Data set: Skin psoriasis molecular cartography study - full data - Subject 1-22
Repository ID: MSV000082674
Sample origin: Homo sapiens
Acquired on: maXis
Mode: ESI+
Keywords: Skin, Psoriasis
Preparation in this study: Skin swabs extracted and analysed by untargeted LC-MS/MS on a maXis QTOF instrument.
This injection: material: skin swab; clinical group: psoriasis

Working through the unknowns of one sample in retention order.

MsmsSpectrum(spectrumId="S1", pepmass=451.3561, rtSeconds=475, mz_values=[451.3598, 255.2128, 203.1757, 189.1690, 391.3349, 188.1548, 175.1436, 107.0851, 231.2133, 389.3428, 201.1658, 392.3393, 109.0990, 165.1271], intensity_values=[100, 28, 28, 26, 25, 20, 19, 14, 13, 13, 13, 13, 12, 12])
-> Composition C31H47O2+; not identified further.

MsmsSpectrum(spectrumId="S2", pepmass=657.4571, rtSeconds=477, mz_values=[383.2064, 639.4468, 213.1123, 227.1258, 483.3729, 401.2184, 469.3509, 470.3569, 228.1277, 641.4537, 381.1982, 655.4453, 125.0995, 640.4679], intensity_values=[100, 92, 78, 75, 73, 71, 29, 26, 22, 22, 18, 17, 17, 17], annotation=["C20H31O7+", "C36H63O9+ loss of H2O", "C11H17O4+", "C12H19O4+", "", "C20H33O8+", "C27H49O6+", "", "", "", "", "", "", ""])
-> Best ion formula, uncertain: C36H65O10+.

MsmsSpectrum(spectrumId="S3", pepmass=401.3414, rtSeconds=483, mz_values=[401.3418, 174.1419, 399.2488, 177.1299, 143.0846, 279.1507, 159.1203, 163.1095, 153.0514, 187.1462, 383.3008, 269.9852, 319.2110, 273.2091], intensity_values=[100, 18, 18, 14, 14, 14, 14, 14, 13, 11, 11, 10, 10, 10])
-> Best ion formula, uncertain: C27H45O2+.

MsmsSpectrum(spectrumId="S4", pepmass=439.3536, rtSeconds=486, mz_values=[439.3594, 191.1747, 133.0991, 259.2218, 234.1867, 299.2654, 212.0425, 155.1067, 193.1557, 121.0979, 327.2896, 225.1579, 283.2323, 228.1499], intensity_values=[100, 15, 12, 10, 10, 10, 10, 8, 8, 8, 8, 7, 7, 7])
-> Best ion formula, uncertain: C30H47O2+. A better scan would help confirm this.

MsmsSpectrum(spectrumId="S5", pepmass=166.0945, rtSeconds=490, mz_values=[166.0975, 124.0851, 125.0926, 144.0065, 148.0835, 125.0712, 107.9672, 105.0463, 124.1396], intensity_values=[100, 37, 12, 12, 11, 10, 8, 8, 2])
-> Losses from the precursor: H2O to 148.0835, C2H2O to 124.0851.

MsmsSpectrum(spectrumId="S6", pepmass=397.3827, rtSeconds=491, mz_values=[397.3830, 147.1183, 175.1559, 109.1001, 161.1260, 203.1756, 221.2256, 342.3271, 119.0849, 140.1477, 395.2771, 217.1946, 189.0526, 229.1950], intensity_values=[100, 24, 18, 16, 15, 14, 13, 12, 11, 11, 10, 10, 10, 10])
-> Best ion formula, uncertain: C29H49+.

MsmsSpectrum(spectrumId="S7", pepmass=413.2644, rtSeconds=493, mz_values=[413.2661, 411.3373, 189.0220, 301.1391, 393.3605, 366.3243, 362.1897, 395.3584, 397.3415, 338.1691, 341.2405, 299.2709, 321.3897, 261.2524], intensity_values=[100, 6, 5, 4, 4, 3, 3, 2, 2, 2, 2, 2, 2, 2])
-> Composition C24H38NaO4+; not identified further. A better scan would help confirm this.

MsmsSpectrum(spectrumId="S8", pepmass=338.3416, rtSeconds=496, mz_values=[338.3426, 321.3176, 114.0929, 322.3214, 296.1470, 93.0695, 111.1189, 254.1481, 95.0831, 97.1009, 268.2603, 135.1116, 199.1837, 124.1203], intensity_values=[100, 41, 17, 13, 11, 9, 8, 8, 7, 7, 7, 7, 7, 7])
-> Composition C22H44NO+; not identified further.

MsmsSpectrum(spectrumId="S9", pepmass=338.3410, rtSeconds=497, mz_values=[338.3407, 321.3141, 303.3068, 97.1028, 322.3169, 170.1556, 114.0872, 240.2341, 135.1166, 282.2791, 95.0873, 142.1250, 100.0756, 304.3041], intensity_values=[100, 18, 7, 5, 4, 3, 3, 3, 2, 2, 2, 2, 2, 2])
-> Composition C22H44NO+; not identified further. A better scan would help confirm this.

MsmsSpectrum(spectrumId="S10", pepmass=338.3415, rtSeconds=498, mz_values=[338.3413, 321.3120, 303.3056, 95.0855, 97.0646, 322.3200, 128.1052, 114.0926, 268.2639, 240.2293, 111.0804, 111.1164, 198.1800, 163.1489], intensity_values=[100, 10, 4, 3, 3, 3, 3, 3, 3, 2, 2, 2, 2, 2], annotation=["C22H44NO+ precursor", "", "C22H39+ loss of H2O + NH3", "C7H11+", "C6H9O+", "", "", "", "C17H34NO+ loss of C5H10", "", "C7H11O+", "C8H15+", "", "C12H19+"])
-> Tentatively the lipid FA 22:1 amide (C22H43NO, [M+H]+). Estimated probability 0.55.

MsmsSpectrum(spectrumId="S11", pepmass=338.3413, rtSeconds=499, mz_values=[338.3417, 321.3170, 303.3056, 97.1019, 109.1005, 184.1768, 268.2628, 177.1625, 304.3118, 226.2151, 322.3185, 97.0622, 156.1357, 149.1320], intensity_values=[100, 15, 6, 5, 4, 3, 2, 2, 2, 2, 2, 2, 2, 2], annotation=["C22H44NO+ precursor", "C22H41O+ loss of NH3", "C22H39+ loss of H2O + NH3", "C7H13+", "C8H13+", "", "C17H34NO+ loss of C5H10", "C13H21+", "", "C14H28NO+", "", "", "", "C11H17+"])
-> Likely the lipid FA 22:1 amide (C22H43NO, [M+H]+). Estimated probability 0.75.

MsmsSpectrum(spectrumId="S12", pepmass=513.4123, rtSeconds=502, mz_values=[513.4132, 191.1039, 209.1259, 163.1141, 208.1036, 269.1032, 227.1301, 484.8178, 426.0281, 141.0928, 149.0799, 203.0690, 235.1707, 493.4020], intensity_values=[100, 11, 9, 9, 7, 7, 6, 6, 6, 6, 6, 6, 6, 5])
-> Best ion formula, uncertain: C28H58NaO6+. Another ion of the same compound would help confirm this.

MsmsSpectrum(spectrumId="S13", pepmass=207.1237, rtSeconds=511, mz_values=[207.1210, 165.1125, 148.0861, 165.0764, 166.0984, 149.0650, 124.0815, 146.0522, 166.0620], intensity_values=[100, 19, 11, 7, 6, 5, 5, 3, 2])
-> Losses from the precursor: C2H2O to 165.1125, C3H6 to 165.0764. Candidate ion formulas, none certain: C10H15N4O+, score 0.54. If C10H15N4O+: main product ions: 166.0984 C8H12N3O+, 165.1125 C8H13N4+, 165.0764 C7H9N4O+, 148.0861 C8H10N3+.

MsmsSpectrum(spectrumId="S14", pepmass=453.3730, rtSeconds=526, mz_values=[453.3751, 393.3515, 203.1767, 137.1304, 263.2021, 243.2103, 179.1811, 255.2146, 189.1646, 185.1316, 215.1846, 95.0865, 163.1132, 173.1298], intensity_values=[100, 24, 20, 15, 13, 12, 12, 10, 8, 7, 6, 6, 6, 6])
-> Composition C31H49O2+; not identified further.

MsmsSpectrum(spectrumId="S15", pepmass=531.4070, rtSeconds=534, mz_values=[531.4061, 105.0010, 273.1857, 291.1956, 345.2135, 97.1008, 274.1915, 185.1848, 529.3835, 169.1913, 346.2046, 111.1167, 505.8148, 170.1936], intensity_values=[100, 40, 25, 21, 14, 14, 10, 9, 9, 8, 6, 6, 6, 5], annotation=["C30H59O5S+ precursor", "C3H5O2S+", "C18H25O2+", "C18H27O3+", "", "C7H13+", "", "", "", "", "", "C8H15+", "", ""])
-> Likely CCCCCCCCCCCCOC(=O)CCSCCC(=O)OCCCCCCC(O)CCCCC or a close isomer (C30H58O5S, [M+H]+). Likely class: Carboxylic acids and derivatives. Estimated probability 0.75.
Candidates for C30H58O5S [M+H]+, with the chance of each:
0.31 CCCCCCCCCCCCOC(=O)CCSCCC(=O)OCCCCCCC(O)CCCCC
0.29 Didodecyl 3,3'-sulphinylbispropionate, CCCCCCCCCCCCOC(=O)CC[S+]([O-])CCC(=O)OCCCCCCCCCCCC
0.40 not listed
